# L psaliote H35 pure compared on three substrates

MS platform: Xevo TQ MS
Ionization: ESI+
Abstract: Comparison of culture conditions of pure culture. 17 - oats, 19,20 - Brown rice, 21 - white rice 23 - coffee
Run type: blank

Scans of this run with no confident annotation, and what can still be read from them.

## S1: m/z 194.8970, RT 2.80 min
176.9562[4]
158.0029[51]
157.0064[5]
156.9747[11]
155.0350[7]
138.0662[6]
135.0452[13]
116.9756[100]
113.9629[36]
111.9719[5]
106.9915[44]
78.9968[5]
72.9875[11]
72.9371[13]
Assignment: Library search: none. No confident formula.

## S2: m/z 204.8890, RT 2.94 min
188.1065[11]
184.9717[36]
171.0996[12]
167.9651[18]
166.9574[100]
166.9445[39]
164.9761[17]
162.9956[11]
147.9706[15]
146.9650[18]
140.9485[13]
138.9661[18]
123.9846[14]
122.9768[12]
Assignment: Likely inorganic or metal-containing ion. Estimated probability 0.65.

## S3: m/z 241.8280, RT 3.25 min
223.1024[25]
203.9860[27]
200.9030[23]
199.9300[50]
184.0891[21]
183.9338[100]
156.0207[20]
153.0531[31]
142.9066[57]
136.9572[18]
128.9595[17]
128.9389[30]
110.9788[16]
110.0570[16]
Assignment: Likely inorganic or metal-containing ion. Estimated probability 0.65.

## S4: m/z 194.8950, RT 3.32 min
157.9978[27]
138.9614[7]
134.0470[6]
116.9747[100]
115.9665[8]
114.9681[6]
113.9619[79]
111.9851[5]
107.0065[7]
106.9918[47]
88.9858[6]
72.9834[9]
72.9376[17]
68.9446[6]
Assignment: Likely inorganic or metal-containing ion. Estimated probability 0.80.

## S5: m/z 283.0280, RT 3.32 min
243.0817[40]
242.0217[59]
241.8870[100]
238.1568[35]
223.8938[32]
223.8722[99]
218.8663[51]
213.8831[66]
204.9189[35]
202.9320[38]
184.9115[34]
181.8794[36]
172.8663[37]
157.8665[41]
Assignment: Likely inorganic or metal-containing ion. Estimated probability 0.65.

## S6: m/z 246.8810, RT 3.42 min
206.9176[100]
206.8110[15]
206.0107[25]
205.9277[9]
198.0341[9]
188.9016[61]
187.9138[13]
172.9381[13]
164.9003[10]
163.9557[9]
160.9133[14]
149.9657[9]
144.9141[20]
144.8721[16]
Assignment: Likely inorganic or metal-containing ion. This scan alone may not settle the call. Estimated probability 0.78.

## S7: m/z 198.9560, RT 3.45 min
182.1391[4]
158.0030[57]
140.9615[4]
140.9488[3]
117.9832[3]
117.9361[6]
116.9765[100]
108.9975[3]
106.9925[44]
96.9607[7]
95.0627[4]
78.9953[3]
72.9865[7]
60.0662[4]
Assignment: Probably not a sample metabolite as such: calcium adduct ion, CaC6H2NO3Na+. Estimated probability 0.64.

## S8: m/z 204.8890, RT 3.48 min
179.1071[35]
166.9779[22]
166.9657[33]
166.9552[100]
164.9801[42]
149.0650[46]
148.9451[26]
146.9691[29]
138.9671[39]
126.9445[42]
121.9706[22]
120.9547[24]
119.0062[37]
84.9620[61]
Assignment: Likely inorganic or metal-containing ion. Estimated probability 0.65.
